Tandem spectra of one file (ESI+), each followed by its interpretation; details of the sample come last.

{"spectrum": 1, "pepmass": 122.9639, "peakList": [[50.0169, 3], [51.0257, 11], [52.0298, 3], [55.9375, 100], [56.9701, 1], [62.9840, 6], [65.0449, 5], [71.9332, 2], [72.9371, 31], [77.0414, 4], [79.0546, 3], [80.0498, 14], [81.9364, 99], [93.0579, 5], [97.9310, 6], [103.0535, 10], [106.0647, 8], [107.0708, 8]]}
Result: Likely inorganic or metal-containing ion. (p = 0.80). RT 22.1 min.

{"spectrum": 2, "pepmass": 737.5697, "peakList": [[227.1741, 3], [291.2187, 7, "C15H31O5+"], [344.2679, 9], [361.2882, 48, "C27H37+"], [362.2842, 8], [362.3065, 16], [363.2814, 18], [379.3005, 100, "C27H39O+"], [380.2867, 6], [380.3073, 19, "C27H40O+•"], [381.2954, 25], [391.1786, 2]]}
Result: Best ion formula, uncertain: C47H77O6+. (p = 0.55). RT 22.2 min.

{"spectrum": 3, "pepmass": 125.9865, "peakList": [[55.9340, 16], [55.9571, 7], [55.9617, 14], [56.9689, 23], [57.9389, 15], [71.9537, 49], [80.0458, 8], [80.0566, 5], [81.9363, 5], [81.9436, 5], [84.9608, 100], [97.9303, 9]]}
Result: Likely inorganic or metal-containing ion. (p = 0.80). RT 22.1 min.

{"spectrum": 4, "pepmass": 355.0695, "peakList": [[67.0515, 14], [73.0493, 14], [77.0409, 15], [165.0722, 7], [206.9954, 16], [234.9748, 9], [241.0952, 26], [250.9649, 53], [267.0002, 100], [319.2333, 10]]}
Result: Likely siloxane background ion. (p = 0.95). RT 22.4 min.

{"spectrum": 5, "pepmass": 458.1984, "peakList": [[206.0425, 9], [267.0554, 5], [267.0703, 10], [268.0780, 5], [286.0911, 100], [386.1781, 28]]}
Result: Candidate ion formulas, none certain: C19H33NNaO10+, score 0.08. RT 22.4 min.

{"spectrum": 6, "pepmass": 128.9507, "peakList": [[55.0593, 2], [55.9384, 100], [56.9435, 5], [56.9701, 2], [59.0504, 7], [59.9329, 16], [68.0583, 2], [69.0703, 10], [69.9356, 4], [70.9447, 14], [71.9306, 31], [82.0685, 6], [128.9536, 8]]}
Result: Likely inorganic or metal-containing ion. (p = 0.80). RT 22.1 min.

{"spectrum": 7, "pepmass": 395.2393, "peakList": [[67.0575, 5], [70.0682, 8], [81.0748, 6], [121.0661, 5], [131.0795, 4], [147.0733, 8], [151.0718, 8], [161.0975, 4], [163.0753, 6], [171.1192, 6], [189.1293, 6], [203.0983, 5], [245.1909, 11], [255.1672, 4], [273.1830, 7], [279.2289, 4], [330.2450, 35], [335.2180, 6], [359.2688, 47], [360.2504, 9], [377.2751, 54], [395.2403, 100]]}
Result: Neutral losses: C2H4O2 to 335.2180. Small ions: 121.0661 C8H9O+. RT 22.3 min.

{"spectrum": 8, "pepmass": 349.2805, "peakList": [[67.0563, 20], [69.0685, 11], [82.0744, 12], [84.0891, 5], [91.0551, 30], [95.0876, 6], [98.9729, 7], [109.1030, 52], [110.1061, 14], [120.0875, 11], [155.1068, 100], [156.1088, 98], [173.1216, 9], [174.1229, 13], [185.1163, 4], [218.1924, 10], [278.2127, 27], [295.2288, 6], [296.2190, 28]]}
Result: Small ions: 174.1229 C7H16N3O2+, 91.0551 C7H7+. Possible markers: 91.0551 (benzyl or tropylium). RT 22.3 min.

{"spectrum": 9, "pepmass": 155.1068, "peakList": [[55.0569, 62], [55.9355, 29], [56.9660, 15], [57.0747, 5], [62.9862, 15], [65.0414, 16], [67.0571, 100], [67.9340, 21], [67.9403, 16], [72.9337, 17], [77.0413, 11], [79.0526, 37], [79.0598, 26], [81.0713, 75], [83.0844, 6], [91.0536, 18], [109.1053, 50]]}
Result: Best ion formula, uncertain: C9H15O2+. May be an in-source fragment. Some main peaks are unassigned, so the spectrum may be mixed. RT 22.3 min.

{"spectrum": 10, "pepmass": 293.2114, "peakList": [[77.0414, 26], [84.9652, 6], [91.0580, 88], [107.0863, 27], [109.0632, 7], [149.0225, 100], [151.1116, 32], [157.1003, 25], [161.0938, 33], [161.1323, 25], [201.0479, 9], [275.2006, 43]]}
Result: Best ion formula, uncertain: C18H29O3+. RT 22.3 min.

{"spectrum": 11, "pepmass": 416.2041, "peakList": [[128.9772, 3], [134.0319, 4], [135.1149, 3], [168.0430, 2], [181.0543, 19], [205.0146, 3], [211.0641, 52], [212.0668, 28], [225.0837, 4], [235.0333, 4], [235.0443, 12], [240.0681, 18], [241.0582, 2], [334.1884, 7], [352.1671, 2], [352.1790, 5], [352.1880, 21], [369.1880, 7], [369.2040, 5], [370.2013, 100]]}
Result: Neutral losses: CH2O2 to 370.2013, CH2O2 + H2O to 352.1880. RT 22.3 min.

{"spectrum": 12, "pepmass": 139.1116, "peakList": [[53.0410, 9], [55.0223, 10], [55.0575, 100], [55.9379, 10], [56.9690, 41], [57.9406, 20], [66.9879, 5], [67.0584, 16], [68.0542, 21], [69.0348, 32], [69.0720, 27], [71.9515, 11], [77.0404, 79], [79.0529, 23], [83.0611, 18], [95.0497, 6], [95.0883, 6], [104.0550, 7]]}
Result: Ion C9H15O+, likely [M+H]+ of C9H14O; structure open. Some main peaks are unassigned, so the spectrum may be mixed. RT 22.3 min.

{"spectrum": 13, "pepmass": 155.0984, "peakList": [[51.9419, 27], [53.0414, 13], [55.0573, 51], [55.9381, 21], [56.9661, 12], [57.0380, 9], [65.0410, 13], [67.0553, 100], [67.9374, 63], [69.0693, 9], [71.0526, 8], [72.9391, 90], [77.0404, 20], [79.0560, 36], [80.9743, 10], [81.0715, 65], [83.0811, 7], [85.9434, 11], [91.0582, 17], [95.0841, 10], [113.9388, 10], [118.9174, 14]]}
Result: No confident match or formula. RT 22.2 min.

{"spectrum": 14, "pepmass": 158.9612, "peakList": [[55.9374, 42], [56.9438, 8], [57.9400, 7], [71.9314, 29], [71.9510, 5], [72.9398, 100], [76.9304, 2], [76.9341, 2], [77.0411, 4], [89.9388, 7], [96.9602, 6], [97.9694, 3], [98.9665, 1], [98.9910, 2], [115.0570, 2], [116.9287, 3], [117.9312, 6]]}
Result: Likely inorganic or metal-containing ion. (p = 0.80). RT 22.1 min.

{"spectrum": 15, "pepmass": 205.1430, "peakList": [[55.0550, 7, "C4H7+"], [55.9369, 15], [56.9664, 11], [65.0359, 12], [77.0391, 16, "C6H5+"], [79.0572, 16], [84.9626, 3], [87.0442, 100, "C4H7O2+"], [91.0561, 4], [93.0332, 41, "C6H5O+"], [93.0747, 3], [95.0876, 6], [100.9326, 6], [103.0598, 3], [105.0739, 3], [107.0914, 3], [109.1022, 12, "C8H13+ (loss of C2H8O4)"], [121.0288, 16], [121.1044, 5], [128.9954, 10], [139.0030, 10], [149.0204, 43]]}
Result: Best ion formula, uncertain: C10H21O4+. (p = 0.76). RT 22.4 min.

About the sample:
Source given for the study: vinegar
MS platform: Agilent 5977B,  TripleTOF5600
Run details: material: commercial vinegar
Title: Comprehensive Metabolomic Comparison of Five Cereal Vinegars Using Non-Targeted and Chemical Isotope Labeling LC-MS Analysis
